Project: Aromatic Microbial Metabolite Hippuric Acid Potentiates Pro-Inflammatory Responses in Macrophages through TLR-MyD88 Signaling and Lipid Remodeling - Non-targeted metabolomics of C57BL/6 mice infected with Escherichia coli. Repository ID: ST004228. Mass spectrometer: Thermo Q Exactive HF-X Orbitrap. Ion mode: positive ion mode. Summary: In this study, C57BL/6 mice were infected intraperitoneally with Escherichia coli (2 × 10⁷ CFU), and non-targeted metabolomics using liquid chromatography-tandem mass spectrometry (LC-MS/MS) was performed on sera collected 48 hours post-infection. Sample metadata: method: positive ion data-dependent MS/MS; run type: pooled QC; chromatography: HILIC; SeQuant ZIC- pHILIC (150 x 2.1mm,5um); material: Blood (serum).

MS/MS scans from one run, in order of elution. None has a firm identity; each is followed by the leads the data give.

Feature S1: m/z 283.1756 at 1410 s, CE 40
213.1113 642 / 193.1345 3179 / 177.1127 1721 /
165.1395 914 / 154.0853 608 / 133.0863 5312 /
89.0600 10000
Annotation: Tentatively Hexaethylene glycol, OCCOCCOCCOCCOCCOCCO (C12H26O7, [M+H]+).
Peak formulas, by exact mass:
- 177.1127: C8H17O4+
- 133.0863: C6H13O3+
- 89.0600: C4H9O2+
Structure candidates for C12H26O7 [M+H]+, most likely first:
- Hexaethylene glycol, OCCOCCOCCOCCOCCOCCO 62%
- other 38%

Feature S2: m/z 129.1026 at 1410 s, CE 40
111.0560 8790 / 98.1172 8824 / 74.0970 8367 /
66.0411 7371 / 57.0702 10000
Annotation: The ion is C6H13N2O+. The spectrum may be mixed.

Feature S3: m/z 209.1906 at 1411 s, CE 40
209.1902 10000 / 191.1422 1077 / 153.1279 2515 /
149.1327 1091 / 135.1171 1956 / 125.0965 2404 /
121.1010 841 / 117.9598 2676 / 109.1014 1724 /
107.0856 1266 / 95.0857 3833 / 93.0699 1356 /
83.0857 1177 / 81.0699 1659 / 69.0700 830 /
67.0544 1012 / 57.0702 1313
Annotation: The ion is C14H25O+. The spectrum may be mixed.
Peak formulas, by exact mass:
- 209.1902: C14H25O+ (precursor)
- 153.1279: C10H17O+ (C4H8 lost)
- 149.1327: C11H17+ (C3H8O lost)
- 135.1171: C10H15+ (C4H10O lost)
- 125.0965: C8H13O+ (C6H12 lost)
- 121.1010: C9H13+ (C5H12O lost)
- 109.1014: C8H13+
- 107.0856: C8H11+
- 95.0857: C7H11+
- 93.0699: C7H9+
- 83.0857: C6H11+
- 81.0699: C6H9+
- 69.0700: C5H9+
- 67.0544: C5H7+
- 57.0702: C4H9+
Structure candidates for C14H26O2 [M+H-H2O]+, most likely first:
- 2,4,7,9-Tetramethyl-5-decyne-4,7-diol, CC(C)CC(C)(O)C#CC(C)(O)CC(C)C 30%
- other 70%

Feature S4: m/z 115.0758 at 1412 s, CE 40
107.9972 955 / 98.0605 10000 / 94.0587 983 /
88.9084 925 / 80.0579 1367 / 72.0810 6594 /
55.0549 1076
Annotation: Ion C6H11O2+, likely [M+H]+ of C6H10O2; structure open. The spectrum may be mixed.

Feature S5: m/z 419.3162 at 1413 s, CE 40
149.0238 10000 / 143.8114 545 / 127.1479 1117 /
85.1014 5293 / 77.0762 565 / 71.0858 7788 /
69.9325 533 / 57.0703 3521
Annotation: Ion C26H43O4+, likely [M+H]+ of C26H42O4; structure open.
Peak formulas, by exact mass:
- 149.0238: C8H5O3+
- 127.1479: C9H19+
- 85.1014: C6H13+
- 71.0858: C5H11+
- 57.0703: C4H9+
Structure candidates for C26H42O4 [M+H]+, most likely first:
- Diisononyl phthalate, CC(C)CCCCCCOC(=O)c1ccccc1C(=O)OCCCCCCC(C)C 30%
- Bis(3,5,5-trimethylhexyl) phthalate, CC(CCOC(=O)c1ccccc1C(=O)OCCC(C)CC(C)(C)C)CC(C)(C)C 5%
- bis(2,4-dimethylheptyl) benzene-1,2-dicarboxylate, CCCC(C)CC(C)COC(=O)c1ccccc1C(=O)OCC(C)CC(C)CCC 3%
- other 62%

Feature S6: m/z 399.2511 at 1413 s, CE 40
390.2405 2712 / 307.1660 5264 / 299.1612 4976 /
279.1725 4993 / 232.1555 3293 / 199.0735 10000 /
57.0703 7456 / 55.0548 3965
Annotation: Tentatively Tri(butoxyethyl)phosphate, CCCCOCCOP(=O)(OCCOCCCC)OCCOCCCC (C18H39O7P, [M+H]+). Class: Organic phosphoric acids and derivatives. A better scan would help confirm this.
Peak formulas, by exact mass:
- 279.1725: C13H28O4P+
- 199.0735: C6H16O5P+
- 57.0703: C4H9+
- 55.0548: C4H7+
Structure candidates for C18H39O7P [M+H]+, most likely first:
- Tri(butoxyethyl)phosphate, CCCCOCCOP(=O)(OCCOCCCC)OCCOCCCC 60%
- tris(1-propoxypropyl) phosphate, CCCOC(CC)OP(=O)(OC(CC)OCCC)OC(CC)OCCC 4%
- tris[2-(2-methylpropoxy)ethyl] phosphate, CC(C)COCCOP(=O)(OCCOCC(C)C)OCCOCC(C)C 3%
- other 33%

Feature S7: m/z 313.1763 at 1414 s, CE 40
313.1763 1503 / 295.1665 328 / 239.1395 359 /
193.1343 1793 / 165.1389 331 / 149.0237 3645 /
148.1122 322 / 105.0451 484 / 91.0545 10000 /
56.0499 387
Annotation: Candidate ion formulas, none certain: C15H25N2O5+ (score 0.96, explains 100%). The first would be C15H24N2O5 as [M+H]+. If C15H25N2O5+: assigned ions: 193.1343 C11H17N2O+, 149.0237 C8H5O3+, 105.0451 C6H5N2+, 91.0545 C7H7+. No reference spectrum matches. The spectrum may be mixed.

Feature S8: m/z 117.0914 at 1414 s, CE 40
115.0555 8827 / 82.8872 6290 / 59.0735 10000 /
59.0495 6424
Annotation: The ion is C6H13O2+. May be an in-source fragment. Some main peaks are unassigned, so the spectrum may be mixed.

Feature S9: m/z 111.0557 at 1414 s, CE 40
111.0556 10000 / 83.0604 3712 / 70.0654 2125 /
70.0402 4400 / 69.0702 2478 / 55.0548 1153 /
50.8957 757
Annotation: Ion C5H7N2O+, likely [M+H]+ of C5H6N2O; structure open. The spectrum may be mixed.

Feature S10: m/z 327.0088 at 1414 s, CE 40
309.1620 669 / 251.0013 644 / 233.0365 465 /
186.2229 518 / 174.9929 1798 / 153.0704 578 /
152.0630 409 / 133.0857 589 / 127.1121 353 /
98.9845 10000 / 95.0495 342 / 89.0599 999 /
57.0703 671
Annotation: Best ion formula, uncertain: C9H19Cl3O4P+. Class: Organic phosphoric acids and derivatives.
Peak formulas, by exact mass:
- 57.0703: C4H9+
Structure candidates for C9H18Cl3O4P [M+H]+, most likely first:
- Tris(1-chloro-2-propyl)phosphate, CC(CCl)OP(=O)(OC(C)CCl)OC(C)CCl 30%
- Tris(2-chloropropyl) phosphate, CC(Cl)COP(=O)(OCC(C)Cl)OCC(C)Cl 4%
- other 66%

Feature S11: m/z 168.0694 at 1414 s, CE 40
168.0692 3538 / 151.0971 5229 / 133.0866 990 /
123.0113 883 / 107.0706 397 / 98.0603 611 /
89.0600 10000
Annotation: By mass alone: 89.0600 C4H9O2+. Commonly read as 89.0600 (polyethylene glycol unit), though other structures fit. Formula: undetermined. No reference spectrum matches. The spectrum may be mixed.

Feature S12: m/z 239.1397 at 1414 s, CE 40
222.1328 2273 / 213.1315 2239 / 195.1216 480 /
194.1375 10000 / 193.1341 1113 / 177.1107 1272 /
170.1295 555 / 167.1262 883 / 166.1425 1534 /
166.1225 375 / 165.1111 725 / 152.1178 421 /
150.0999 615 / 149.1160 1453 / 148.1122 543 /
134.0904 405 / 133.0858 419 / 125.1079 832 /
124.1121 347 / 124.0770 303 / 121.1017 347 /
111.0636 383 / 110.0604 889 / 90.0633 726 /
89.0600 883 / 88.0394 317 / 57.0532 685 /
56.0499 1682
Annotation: Best ion formula, uncertain: C12H19N2O3+. This spectrum alone may not be enough to confirm it. Some main peaks are unassigned, so the spectrum may be mixed.

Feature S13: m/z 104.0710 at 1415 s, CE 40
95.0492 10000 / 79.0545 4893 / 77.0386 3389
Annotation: Best ion formula, uncertain: C4H10NO2+. Some main peaks are unassigned, so the spectrum may be mixed.

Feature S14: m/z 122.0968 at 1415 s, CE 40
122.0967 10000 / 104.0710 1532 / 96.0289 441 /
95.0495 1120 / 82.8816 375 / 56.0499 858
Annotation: Best ion formula, uncertain: C8H12N+. The spectrum may be mixed.

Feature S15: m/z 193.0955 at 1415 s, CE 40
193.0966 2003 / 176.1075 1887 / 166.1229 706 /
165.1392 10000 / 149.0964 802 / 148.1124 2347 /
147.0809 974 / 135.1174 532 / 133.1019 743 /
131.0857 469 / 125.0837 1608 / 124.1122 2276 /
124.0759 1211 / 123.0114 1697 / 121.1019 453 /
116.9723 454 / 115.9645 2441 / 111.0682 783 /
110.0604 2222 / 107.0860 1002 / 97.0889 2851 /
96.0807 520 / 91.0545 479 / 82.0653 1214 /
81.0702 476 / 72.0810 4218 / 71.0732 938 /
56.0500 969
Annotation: The ion is C8H14N2NaO2+. Another ion of the same compound would help confirm this. The spectrum may be mixed.

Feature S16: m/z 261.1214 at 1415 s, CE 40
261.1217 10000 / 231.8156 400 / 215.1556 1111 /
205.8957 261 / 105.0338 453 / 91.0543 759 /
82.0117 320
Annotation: Best ion formula, uncertain: C12H18N2NaO3+. Another ion of the same compound would help confirm this.

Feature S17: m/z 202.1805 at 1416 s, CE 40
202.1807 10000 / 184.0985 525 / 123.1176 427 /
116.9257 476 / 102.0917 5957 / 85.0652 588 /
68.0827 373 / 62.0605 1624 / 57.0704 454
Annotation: Tentatively 4-Hydroxy-1-(2-hydroxyethyl)-2,2,6,6-tetramethylpiperidine, CC1(C)CC(O)CC(C)(C)N1CCO or a related isomer (C11H23NO2, [M+H]+).
Peak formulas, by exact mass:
- 202.1807: C11H24NO2+ (precursor)
- 123.1176: C9H15+ (C2H9NO2 lost)
- 102.0917: C5H12NO+
- 85.0652: C5H9O+
- 62.0605: C2H8NO+
- 57.0704: C4H9+
Structure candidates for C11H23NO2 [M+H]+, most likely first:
- 4-Hydroxy-1-(2-hydroxyethyl)-2,2,6,6-tetramethylpiperidine, CC1(C)CC(O)CC(C)(C)N1CCO 39%
- 1-(2-hydroxyethyl)-2,2,5,6-tetramethylpiperidin-4-ol, CC1C(O)CC(C)(C)N(CCO)C1C 4%
- 1-(2-hydroxyethyl)-2,2,5,5-tetramethylpiperidin-4-ol, CC1(C)CN(CCO)C(C)(C)CC1O 4%
- other 53%

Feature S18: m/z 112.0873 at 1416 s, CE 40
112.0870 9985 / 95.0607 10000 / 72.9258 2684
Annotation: Ion C5H10N3+, likely [M+H]+ of C5H9N3; structure open. A better scan would help confirm this.
Peak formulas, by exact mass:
- 112.0870: C5H10N3+ (precursor)
- 95.0607: C5H7N2+ (NH3 lost)
Structure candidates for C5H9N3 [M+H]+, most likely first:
- Histamine, NCCc1c[nH]cn1 27%
- other 73%

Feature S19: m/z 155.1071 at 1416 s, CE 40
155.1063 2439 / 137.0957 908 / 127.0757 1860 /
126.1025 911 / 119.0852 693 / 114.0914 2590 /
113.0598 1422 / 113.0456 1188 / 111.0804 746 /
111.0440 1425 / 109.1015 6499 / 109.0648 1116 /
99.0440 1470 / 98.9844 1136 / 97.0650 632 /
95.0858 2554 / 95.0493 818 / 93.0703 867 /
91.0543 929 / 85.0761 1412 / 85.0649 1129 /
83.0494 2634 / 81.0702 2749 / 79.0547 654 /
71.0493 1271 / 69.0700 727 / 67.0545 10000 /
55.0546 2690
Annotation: Ion C9H15O2+, likely [M+H]+ of C9H14O2; structure open. The spectrum may be mixed.
Peak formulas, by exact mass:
- 155.1063: C9H15O2+ (precursor)
- 137.0957: C9H13O+ (H2O lost)
- 127.0757: C7H11O2+ (C2H4 lost)
- 119.0852: C9H11+ (2 H2O lost)
- 113.0598: C6H9O2+ (C3H6 lost)
- 111.0804: C7H11O+ (C2H4O lost)
- 111.0440: C6H7O2+ (C3H8 lost)
- 109.1015: C8H13+ (CH2O2 lost)
- 109.0648: C7H9O+ (C2H6O lost)
- 99.0440: C5H7O2+ (C4H8 lost)
- 97.0650: C6H9O+ (C3H6O lost)
- 95.0858: C7H11+ (C2H4O2 lost)
- 95.0493: C6H7O+ (C3H8O lost)
- 93.0703: C7H9+ (C2H6O2 lost)
- 91.0543: C7H7+ (C2H8O2 lost)
- 85.0649: C5H9O+ (C4H6O lost)
- 83.0494: C5H7O+ (C4H8O lost)
- 81.0702: C6H9+ (C3H6O2 lost)
- 79.0547: C6H7+ (C3H8O2 lost)
- 71.0493: C4H7O+ (C5H8O lost)
- 69.0700: C5H9+ (C4H6O2 lost)
- 67.0545: C5H7+ (C4H8O2 lost)
- 55.0546: C4H7+
